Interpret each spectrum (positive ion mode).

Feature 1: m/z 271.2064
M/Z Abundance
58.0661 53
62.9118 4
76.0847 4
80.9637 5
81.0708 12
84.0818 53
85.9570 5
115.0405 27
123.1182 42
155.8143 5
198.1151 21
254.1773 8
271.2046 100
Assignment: Low-mass fragments fit 123.1182 C9H15+, 81.0708 C6H9+, 58.0661 C3H8N+. No formula scored well. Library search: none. Eluted at 3.2 min.

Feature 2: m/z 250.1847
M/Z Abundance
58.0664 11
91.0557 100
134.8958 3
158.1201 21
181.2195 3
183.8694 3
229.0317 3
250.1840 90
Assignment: Low-mass fragments fit 58.0664 C3H8N+. Tentative formulas, best first: C12H28NO2S+, score 0.35. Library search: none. Eluted at 3.7 min.

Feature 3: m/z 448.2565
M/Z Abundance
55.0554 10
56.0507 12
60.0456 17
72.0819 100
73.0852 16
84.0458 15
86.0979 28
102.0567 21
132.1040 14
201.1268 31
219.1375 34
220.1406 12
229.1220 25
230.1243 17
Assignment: Low-mass fragments fit 102.0567 C4H8NO2+, 86.0979 C5H12N+, 84.0458 C4H6NO+, 72.0819 C4H10N+, 60.0456 C2H6NO+, 56.0507 C3H6N+, 55.0554 C4H7+. No formula scored well. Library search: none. Eluted at 3.6 min.

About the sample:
Organism or sample type: Mus musculus
MS platform: Q Exactive
Dataset: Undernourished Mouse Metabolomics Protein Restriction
